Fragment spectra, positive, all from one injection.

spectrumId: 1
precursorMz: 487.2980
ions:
  - [263.0473, 330, "C13H12O4P+"]
  - [264.0528, 37]
  - [319.1096, 657, "C17H20O4P+"]
  - [320.1133, 147]
  - [375.1733, 999, "C21H28O4P+"]
  - [376.1751, 222]
  - [377.1801, 45]
  - [431.2346, 111, "C25H36O4P+"]
  - [432.2360, 31]
Call: [M+H]+ of C29H43O4P; best candidate, uncertain: CC(C)(C)c1cc2c(c(C(C)(C)C)c1)OP(=O)(O)Oc1c(cc(C(C)(C)C)cc1C(C)(C)C)C2. Likely class: Organic phosphoric acids and derivatives. (p = 0.53). tR 7.6 min.
Ranked candidates for C29H43O4P [M+H]+: CC(C)(C)c1cc2c(c(C(C)(C)C)c1)OP(=O)(O)Oc1c(cc(C(C)(C)C)cc1C(C)(C)C)C2 (53%) | CC(C)(C)c1ccc2c(C(C)(C)C)c1Cc1c(C(C)(C)C)ccc(c1C(C)(C)C)OP(=O)(O)O2 (4%) | COP1(=O)Oc2c(cc(C(C)(C)C)cc2C(C)(C)C)-c2cc(C(C)(C)C)cc(C(C)(C)C)c2O1 (4%) | CC(C)(C)c1cc2c(c(C(C)(C)C)c1)Cc1c(cc(C(C)(C)C)cc1C(C)(C)C)OP(=O)(O)O2 (4%) | other (35%)

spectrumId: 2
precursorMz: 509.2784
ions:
  - [123.1192, 16]
  - [371.7683, 16]
  - [453.2189, 132, "C25H35NaO4P+"]
  - [454.2241, 45]
  - [509.2793, 999, "precursor"]
Call: Likely formula C29H43O4P ([M+Na]+, ion C29H43NaO4P+). This ion alone may not settle the call. (p = 0.84). tR 7.6 min.

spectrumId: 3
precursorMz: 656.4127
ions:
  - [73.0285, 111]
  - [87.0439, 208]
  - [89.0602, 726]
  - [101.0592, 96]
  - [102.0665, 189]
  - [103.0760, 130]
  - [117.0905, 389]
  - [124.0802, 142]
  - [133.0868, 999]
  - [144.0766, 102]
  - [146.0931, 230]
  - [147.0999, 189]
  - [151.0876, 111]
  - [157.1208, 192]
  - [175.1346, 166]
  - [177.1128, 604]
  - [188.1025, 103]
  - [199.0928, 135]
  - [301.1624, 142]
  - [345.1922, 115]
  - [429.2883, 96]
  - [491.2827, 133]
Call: By mass alone: 144.0766 C5H10N3O2+, 103.0760 C5H11O2+, 89.0602 C4H9O2+, 87.0439 C4H7O2+, 73.0285 C3H5O2+. No formula scored well. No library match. tR 7.6 min.

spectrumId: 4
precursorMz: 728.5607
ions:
  - [89.0591, 119]
  - [99.0805, 45, "C6H11O+"]
  - [117.0908, 91, "C6H13O2+"]
  - [133.0858, 211]
  - [157.1216, 65, "C9H17O2+"]
  - [175.1329, 97, "C9H19O3+"]
  - [177.1131, 128]
  - [184.0736, 999, "C5H15NO4P+"]
  - [185.0779, 38]
  - [199.0950, 45]
  - [233.1787, 46]
  - [243.1216, 48]
  - [265.2545, 47]
  - [308.2946, 49, "C20H38NO+"]
  - [337.2756, 53]
  - [339.2902, 723, "C21H39O3+"]
  - [340.2941, 156]
  - [371.2439, 66]
  - [390.2769, 130, "C20H41NO4P+"]
  - [391.2797, 48]
  - [587.5383, 55, "C39H71O3+"]
  - [725.5236, 75]
Call: Best ion formula, uncertain: C41H79NO7P+. Likely class: Glycerophospholipids. (p = 0.89). tR 8.6 min.

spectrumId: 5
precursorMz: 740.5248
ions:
  - [81.0694, 91, "C6H9+"]
  - [87.0434, 97, "C4H7O2+"]
  - [89.0594, 405]
  - [117.0906, 199, "C6H13O2+"]
  - [133.0859, 500]
  - [157.1223, 203, "C9H17O2+"]
  - [175.1312, 172]
  - [177.1130, 309]
  - [184.0733, 164, "C5H15NO4P+"]
  - [195.0015, 125]
  - [282.2781, 93, "C18H36NO+"]
  - [306.2790, 165, "C20H36NO+"]
  - [308.2978, 165]
  - [310.3111, 97, "C20H40NO+"]
  - [337.2754, 112, "C21H37O3+"]
  - [339.2917, 135, "C24H37N+•"]
  - [371.2406, 84]
  - [599.5037, 999, "C39H67O4+"]
  - [600.5082, 419]
  - [601.5093, 85]
  - [738.1343, 104]
  - [738.4753, 81]
Call: Best ion formula, uncertain: C41H75NO8P+. Likely class: Glycerophospholipids. (p = 0.88). tR 8.3 min.

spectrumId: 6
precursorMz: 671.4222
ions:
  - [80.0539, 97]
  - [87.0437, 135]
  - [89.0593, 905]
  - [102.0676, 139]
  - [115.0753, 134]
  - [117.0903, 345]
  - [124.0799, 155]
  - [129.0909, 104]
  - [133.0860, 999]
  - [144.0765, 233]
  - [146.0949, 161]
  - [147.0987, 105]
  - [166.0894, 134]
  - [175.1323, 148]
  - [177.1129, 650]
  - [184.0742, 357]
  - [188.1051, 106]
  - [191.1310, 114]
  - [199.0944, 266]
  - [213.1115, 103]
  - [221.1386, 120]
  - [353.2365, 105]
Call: By mass alone: 144.0765 C5H10N3O2+, 89.0593 C4H9O2+, 87.0437 C4H7O2+. No formula scored well. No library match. tR 7.5 min.

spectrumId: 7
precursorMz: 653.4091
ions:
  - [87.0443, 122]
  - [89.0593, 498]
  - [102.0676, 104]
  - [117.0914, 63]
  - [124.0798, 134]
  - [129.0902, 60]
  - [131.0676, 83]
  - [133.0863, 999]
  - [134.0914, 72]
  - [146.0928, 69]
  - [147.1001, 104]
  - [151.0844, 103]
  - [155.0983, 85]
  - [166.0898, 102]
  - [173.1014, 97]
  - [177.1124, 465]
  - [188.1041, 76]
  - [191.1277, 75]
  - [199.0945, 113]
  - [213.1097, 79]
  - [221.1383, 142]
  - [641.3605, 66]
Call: By mass alone: 117.0914 C6H13O2+, 89.0593 C4H9O2+, 87.0443 C4H7O2+. No formula scored well. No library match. tR 7.0 min.

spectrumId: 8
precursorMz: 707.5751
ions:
  - [87.0438, 41, "C4H7O2+"]
  - [89.0598, 144]
  - [117.0911, 103, "C6H13O2+"]
  - [124.9999, 47, "C2H6O4P+"]
  - [133.0857, 306]
  - [166.0900, 52]
  - [175.1322, 51, "C9H19O3+"]
  - [177.1133, 138]
  - [184.0736, 999, "C5H15NO4P+"]
  - [185.0767, 139]
  - [186.0772, 37]
  - [191.1298, 33]
  - [199.0942, 69]
  - [339.2899, 67, "C21H39O3+"]
  - [340.2960, 154]
  - [341.2956, 39]
  - [548.5376, 64, "C36H70NO2+"]
  - [564.5399, 218]
  - [565.5402, 113]
  - [566.5501, 941, "C36H72NO3+"]
  - [567.5538, 373]
  - [568.5590, 113]
Call: Best ion formula, uncertain: C38H80N2O7P+. A better scan would help confirm this. (p = 0.81). tR 8.1 min.

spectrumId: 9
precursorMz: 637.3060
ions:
  - [133.0855, 52]
  - [147.1177, 94, "C11H15+"]
  - [239.0491, 51]
  - [295.1114, 31]
  - [337.0246, 347]
  - [338.0291, 45]
  - [393.0875, 399, "C15H23O8P2+"]
  - [394.0884, 60]
  - [469.1199, 71, "C21H27O8P2+"]
  - [525.1804, 464, "C25H35O8P2+"]
  - [526.1852, 108]
  - [527.1833, 31]
  - [581.2416, 999, "C29H43O8P2+"]
  - [582.2448, 336]
  - [583.2502, 66]
  - [637.3060, 349, "precursor"]
Call: Best ion formula, uncertain: C33H51O8P2+. (p = 0.58). tR 8.2 min.
Ranked candidates for C33H50O8P2 [M+H]+: CC(C)(C)c1ccc(OP2(=O)OCC3(CO2)COP(=O)(Oc2ccc(C(C)(C)C)cc2C(C)(C)C)OC3)c(C(C)(C)C)c1 (47%) | other (53%)

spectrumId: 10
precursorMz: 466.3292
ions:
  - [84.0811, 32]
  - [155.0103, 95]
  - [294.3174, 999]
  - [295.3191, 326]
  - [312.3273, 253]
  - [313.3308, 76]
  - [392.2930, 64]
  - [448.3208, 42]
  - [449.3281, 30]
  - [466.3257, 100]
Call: The ion is C23H49NO6P+. A better scan would help confirm this. tR 7.3 min.

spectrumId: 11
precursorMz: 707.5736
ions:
  - [87.0444, 43, "C4H7O2+"]
  - [89.0599, 141]
  - [115.0768, 47]
  - [117.0915, 102, "C6H13O2+"]
  - [124.0788, 41]
  - [125.0002, 42, "C2H6O4P+"]
  - [133.0864, 207]
  - [157.1231, 44, "C9H17O2+"]
  - [175.1340, 70]
  - [177.1132, 151]
  - [184.0740, 999, "C5H15NO4P+"]
  - [185.0780, 151]
  - [339.2900, 90, "C21H39O3+"]
  - [340.2998, 65, "C24H38N+"]
  - [340.3230, 79]
  - [341.2965, 61]
  - [548.5451, 56]
  - [564.5383, 284]
  - [565.5369, 99]
  - [566.5511, 665, "C36H72NO3+"]
  - [567.5521, 285]
  - [704.4457, 42]
Call: Best ion formula, uncertain: C38H80N2O7P+. A better scan would help confirm this. (p = 0.86). tR 8.1 min.

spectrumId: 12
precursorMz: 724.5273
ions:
  - [89.0595, 507]
  - [117.0915, 331, "C6H13O2+"]
  - [120.9663, 186]
  - [133.0864, 868]
  - [146.9817, 268, "C2H5NaO4P+"]
  - [157.1230, 259, "C9H17O2+"]
  - [164.0086, 358, "C2H8NNaO4P+"]
  - [166.0910, 147]
  - [177.1117, 482]
  - [279.2697, 252, "C19H35O+"]
  - [337.2739, 262, "C21H37O3+"]
  - [540.4736, 999, "C34H63NNaO2+"]
  - [541.4791, 237]
  - [542.4860, 266]
  - [549.4896, 220, "C35H65O4+"]
  - [561.5248, 142]
  - [664.4689, 787, "C36H68NNaO6P+"]
  - [665.4719, 181]
  - [666.4850, 160]
  - [681.4825, 457, "C37H71NaO7P+"]
  - [682.4902, 213]
  - [724.5332, 480, "precursor"]
Call: Likely the lipid PE O-34:2 (C39H76NO7P, [M+Na]+). A better scan would help confirm this. (p = 0.83). tR 8.1 min.

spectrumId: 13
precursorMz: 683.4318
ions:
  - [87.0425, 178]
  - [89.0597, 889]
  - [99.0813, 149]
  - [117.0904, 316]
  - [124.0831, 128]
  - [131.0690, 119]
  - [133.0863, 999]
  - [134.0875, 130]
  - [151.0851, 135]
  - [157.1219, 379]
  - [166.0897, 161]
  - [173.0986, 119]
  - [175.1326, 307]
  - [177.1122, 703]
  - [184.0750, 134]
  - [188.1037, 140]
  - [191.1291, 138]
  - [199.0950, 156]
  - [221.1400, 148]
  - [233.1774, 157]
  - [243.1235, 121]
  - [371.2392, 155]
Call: By mass alone: 99.0813 C6H11O+, 89.0597 C4H9O2+. No formula scored well. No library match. tR 7.9 min.

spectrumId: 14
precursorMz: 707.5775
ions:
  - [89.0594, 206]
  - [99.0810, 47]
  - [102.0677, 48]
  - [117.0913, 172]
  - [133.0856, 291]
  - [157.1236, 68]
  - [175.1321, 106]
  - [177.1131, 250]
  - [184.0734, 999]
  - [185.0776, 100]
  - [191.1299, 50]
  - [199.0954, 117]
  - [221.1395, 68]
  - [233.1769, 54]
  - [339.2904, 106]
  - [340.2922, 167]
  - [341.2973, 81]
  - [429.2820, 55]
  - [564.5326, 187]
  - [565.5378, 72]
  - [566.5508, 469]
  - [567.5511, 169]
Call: By mass alone: 117.0913 C6H13O2+, 89.0594 C4H9O2+. No formula scored well. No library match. tR 8.3 min.

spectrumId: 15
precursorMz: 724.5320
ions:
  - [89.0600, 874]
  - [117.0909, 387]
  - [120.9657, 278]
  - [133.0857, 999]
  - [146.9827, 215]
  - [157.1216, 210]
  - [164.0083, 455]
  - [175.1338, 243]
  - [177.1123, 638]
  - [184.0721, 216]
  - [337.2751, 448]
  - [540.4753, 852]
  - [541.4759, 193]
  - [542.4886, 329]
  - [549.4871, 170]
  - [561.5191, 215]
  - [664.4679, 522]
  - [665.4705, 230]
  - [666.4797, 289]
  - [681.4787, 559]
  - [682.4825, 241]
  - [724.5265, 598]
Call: By mass alone: 89.0600 C4H9O2+. No formula scored well. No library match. tR 8.2 min.

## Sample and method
Organism or sample type: Homo sapiens
MS platform: maXis
Sample metadata: treatment: after tooth brushing; extract: methanol; material: saliva; time: time point 2
Project: SEED - Saliva Metabolomics
Tags: SEED, Saliva
Accession: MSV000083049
